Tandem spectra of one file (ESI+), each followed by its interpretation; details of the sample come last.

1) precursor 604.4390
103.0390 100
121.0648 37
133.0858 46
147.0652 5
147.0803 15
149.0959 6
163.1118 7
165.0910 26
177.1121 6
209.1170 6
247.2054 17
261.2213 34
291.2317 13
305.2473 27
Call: Likely formula C32H58O9 ([M+NH4]+, ion C32H62NO9+). Confidence 0.80. Retention time: 969 s.
Possible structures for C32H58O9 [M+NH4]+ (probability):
  CCCCCCCCCCc1ccc(OCCOCCOCCOCCOCCOCCOCCOCCO)cc1 (in silico): 0.12
  something else: 0.88

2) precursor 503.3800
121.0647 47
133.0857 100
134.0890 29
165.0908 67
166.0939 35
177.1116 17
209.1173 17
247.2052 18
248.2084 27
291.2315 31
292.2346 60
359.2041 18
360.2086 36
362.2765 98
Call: Fragments with one fitting formula: 133.0857 C6H13O3+, 121.0647 C8H9O+. Retention time: 930 s.

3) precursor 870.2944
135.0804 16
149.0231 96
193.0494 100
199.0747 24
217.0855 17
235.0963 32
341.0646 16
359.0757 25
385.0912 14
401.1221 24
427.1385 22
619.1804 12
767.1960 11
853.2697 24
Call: Neutral losses: NH3 to 853.2697. Tentative composition C46H48NO16+. Confidence 0.66. Retention time: 940 s.

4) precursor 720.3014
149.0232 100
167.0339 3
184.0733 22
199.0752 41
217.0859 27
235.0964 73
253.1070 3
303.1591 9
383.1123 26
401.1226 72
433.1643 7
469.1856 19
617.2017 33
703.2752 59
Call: Neutral losses: NH3 to 703.2752. Tentative composition C39H46NO12+. Confidence 0.69. Retention time: 998 s.

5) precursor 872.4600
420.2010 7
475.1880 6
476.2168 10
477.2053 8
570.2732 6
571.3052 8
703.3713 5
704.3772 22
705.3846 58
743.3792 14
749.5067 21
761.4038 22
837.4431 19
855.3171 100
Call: Tentative composition C54H64NO9+. What was isolated is the M+2 isotope of that ion. Retention time: 978 s.

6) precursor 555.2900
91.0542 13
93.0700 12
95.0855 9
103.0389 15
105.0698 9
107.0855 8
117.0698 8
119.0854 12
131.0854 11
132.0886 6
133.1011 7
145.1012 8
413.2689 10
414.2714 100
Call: Neutral losses: C2H8NO4P to 414.2714. Fragments with one fitting formula: 145.1012 C11H13+, 131.0854 C10H11+, 119.0854 C9H11+, 105.0698 C8H9+, 103.0389 C4H7O3+, 95.0855 C7H11+, 93.0700 C7H9+, 91.0542 C7H7+. Candidate ion formulas, none certain: C27H43N2O10+ (100% of fragment height). Retention time: 938 s.

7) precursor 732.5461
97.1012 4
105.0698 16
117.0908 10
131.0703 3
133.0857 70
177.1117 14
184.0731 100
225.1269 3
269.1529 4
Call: Fragments with one fitting formula: 133.0857 C6H13O3+, 117.0908 C6H13O2+, 105.0698 C8H9+. Retention time: 955 s.

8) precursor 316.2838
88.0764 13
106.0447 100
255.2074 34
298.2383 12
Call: Likely formula C18H37NO3 ([M+H]+, ion C18H38NO3+). Some main peaks are unassigned, so the spectrum may be mixed. Retention time: 983 s.

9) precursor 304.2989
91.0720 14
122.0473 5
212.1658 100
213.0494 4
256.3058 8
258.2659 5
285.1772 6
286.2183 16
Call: Composition C21H38N+; not identified further. A better scan would help confirm this. Some main peaks are unassigned, so the spectrum may be mixed. Retention time: 948 s.

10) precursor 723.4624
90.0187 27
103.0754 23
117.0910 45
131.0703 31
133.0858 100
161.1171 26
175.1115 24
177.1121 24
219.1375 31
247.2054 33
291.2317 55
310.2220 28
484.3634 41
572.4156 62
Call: Fragments with one fitting formula: 161.1171 C8H17O3+, 133.0858 C6H13O3+, 131.0703 C6H11O3+, 117.0910 C6H13O2+, 103.0754 C5H11O2+. Candidate ion formulas, none certain: C35H67N2O13+ (100% of fragment height). Retention time: 988 s.

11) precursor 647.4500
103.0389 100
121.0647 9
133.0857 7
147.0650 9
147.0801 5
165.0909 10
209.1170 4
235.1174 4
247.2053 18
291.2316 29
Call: Fragments with one fitting formula: 133.0857 C6H13O3+, 121.0647 C8H9O+, 103.0389 C4H7O3+. Candidate ion formulas, none certain: C38H63O8+ (95% of fragment height). Top candidate: [M+H]+ of C38H62O8. Retention time: 956 s.

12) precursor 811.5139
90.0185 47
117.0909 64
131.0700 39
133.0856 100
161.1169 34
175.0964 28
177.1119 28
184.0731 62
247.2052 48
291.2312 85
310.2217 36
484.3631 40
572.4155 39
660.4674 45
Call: Fragments with one fitting formula: 161.1169 C8H17O3+, 133.0856 C6H13O3+, 131.0700 C6H11O3+, 117.0909 C6H13O2+. Retention time: 959 s.

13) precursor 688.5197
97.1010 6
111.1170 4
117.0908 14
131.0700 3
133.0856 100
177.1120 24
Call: Tentatively CCCCCCCCCCCCOCCOCCOCCOCCOCCOCCOCCOCCOCCOCCOCCO or a related isomer (C34H70O12, [M+NH4]+). Likely class: Organooxygen compounds. Confidence 0.69. Retention time: 965 s.
Possible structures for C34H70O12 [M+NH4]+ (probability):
  CCCCCCCCCCCCOCCOCCOCCOCCOCCOCCOCCOCCOCCOCCOCCO: 0.69
  something else: 0.31

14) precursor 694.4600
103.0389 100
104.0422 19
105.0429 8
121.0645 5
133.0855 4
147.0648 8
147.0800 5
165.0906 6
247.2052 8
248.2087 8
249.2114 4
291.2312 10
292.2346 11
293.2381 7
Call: Fragments with one fitting formula: 121.0645 C8H9O+, 103.0389 C4H7O3+. Retention time: 956 s.

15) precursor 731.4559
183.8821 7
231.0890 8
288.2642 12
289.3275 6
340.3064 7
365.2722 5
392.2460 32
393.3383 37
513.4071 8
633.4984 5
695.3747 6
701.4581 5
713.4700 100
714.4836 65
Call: Tentative composition C38H67O13+. Another ion of the same compound would help confirm this. Some main peaks are unassigned, so the spectrum may be mixed. Retention time: 983 s.

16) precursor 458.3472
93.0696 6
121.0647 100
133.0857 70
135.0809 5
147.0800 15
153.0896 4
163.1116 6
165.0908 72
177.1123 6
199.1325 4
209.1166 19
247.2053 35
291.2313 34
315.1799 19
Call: Tentatively CCCCCCC(C)(C)c1ccc(OCCOCCOCCOCCOCCO)cc1 or a related isomer (C25H44O6, [M+NH4]+). Likely class: Benzene and substituted derivatives. Confidence 0.52. Retention time: 936 s.
Possible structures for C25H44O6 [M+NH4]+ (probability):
  CCCCCCC(C)(C)c1ccc(OCCOCCOCCOCCOCCO)cc1: 0.26
  CCCCCCCCCc1ccc(OCCOCCOCCOCCOCCO)cc1: 0.11
  CCCCCC(C)(CC)c1ccc(OCCOCCOCCOCCOCCO)cc1: 0.04
  CCC(C)CCC(CC)c1ccc(OCCOCCOCCOCCOCCO)cc1: 0.04
  something else: 0.55

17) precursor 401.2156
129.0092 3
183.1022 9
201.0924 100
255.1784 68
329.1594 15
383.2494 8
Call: Composition C20H33O8+; not identified further. A better scan would help confirm this. Retention time: 924 s.

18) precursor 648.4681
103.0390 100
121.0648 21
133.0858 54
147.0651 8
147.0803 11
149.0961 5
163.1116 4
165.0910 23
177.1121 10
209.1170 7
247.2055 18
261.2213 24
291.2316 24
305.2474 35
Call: Fragments with one fitting formula: 147.0651 C6H11O4+, 133.0858 C6H13O3+, 121.0648 C8H9O+, 103.0390 C4H7O3+. Candidate ion formulas, none certain: C34H66NO10+ (98% of fragment height). Retention time: 953 s.

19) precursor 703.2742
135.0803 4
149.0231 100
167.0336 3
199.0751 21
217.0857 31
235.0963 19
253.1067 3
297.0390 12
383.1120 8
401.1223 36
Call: Candidate ion formulas, none certain: C39H43O12+ (100% of fragment height). Top candidate: [M+H]+ of C39H42O12. Retention time: 1002 s.

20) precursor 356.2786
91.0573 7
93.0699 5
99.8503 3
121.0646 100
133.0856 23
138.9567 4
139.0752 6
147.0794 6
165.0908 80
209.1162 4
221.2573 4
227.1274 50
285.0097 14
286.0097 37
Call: Tentatively CC(C)(C)CC(C)(C)c1ccc(OCCOCCOCCO)cc1 or a related isomer (C20H34O4, [M+NH4]+). Confidence 0.52. Retention time: 927 s.
Possible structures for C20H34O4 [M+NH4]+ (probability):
  CC(C)(C)CC(C)(C)c1ccc(OCCOCCOCCO)cc1: 0.37
  CCCCCC(C)(C)c1ccc(OCCOCCOCCO)cc1: 0.06
  something else: 0.57

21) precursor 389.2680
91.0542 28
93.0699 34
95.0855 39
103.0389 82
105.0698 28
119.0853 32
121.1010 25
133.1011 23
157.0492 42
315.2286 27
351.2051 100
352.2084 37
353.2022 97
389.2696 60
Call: Fragments with one fitting formula: 133.1011 C10H13+, 121.1010 C9H13+, 119.0853 C9H11+, 105.0698 C8H9+, 103.0389 C4H7O3+, 95.0855 C7H11+, 93.0699 C7H9+, 91.0542 C7H7+. Retention time: 969 s.

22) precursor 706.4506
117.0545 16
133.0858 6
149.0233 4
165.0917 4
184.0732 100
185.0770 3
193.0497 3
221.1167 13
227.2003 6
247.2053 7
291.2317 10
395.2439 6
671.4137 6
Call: Fragments with one fitting formula: 133.0858 C6H13O3+, 117.0545 C5H9O3+. Retention time: 971 s.

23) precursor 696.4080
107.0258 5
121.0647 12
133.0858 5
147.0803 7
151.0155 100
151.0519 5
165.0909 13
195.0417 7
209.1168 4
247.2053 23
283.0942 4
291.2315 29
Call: Fragments with one fitting formula: 133.0858 C6H13O3+, 121.0647 C8H9O+. Candidate ion formulas, none certain: C33H63NO12P+ (100% of fragment height). Retention time: 999 s.

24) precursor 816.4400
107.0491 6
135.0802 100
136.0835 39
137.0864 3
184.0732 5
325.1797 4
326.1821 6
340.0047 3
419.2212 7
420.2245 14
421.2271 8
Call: Fragments with one fitting formula: 135.0802 C9H11O+, 107.0491 C7H7O+. Retention time: 922 s.

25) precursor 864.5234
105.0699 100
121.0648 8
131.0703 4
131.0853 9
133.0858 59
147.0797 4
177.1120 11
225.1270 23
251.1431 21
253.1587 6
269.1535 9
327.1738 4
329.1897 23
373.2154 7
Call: Fragments with one fitting formula: 133.0858 C6H13O3+, 131.0853 C10H11+, 121.0648 C8H9O+, 105.0699 C8H9+. Retention time: 924 s.

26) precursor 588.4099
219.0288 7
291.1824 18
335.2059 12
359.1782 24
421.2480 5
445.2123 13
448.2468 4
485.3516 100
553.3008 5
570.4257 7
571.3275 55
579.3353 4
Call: Tentative composition C31H58NO9+. A better scan would help confirm this. Confidence 0.76. Retention time: 990 s.

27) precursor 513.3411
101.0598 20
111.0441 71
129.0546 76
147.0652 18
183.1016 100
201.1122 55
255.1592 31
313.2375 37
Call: Tentatively 1,8,17,24-tetraoxacyclodotriacontane-2,7,18,23-tetrone, O=C1CCCCC(=O)OCCCCCCCCOC(=O)CCCCC(=O)OCCCCCCCCO1 or a related isomer (C28H48O8, [M+H]+). Confidence 0.51. Retention time: 917 s.
Possible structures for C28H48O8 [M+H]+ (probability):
  1,8,17,24-tetraoxacyclodotriacontane-2,7,18,23-tetrone, O=C1CCCCC(=O)OCCCCCCCCOC(=O)CCCCC(=O)OCCCCCCCCO1: 0.19
  something else: 0.81

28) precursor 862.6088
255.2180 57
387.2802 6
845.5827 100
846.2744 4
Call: Neutral losses: NH3 to 845.5827. Tentative composition C42H88NO16+. Likely class: Fatty Acyls. A better scan would help confirm this. Confidence 0.89. Retention time: 987 s.

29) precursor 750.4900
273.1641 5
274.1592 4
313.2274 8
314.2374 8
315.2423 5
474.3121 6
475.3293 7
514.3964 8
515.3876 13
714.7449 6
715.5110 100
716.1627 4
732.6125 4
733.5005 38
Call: Tentative composition C38H70NO13+. What was isolated is the M+2 isotope of that ion. Retention time: 975 s.

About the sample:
Organism or sample type: Homo sapiens
Mass spectrometer: LTQ Orbitrap Velos
Preparation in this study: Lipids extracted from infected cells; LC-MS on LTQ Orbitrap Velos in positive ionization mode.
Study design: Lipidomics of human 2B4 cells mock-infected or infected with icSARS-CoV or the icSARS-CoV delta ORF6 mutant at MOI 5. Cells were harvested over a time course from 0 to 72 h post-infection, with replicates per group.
Sample: treatment: icSARS-CoV infection; material: cells; dose: MOI 5; strain: 2B4; method: lipidomics, positive ionization, LTQ Orbitrap Velos; time: 48 h post-infection
Study: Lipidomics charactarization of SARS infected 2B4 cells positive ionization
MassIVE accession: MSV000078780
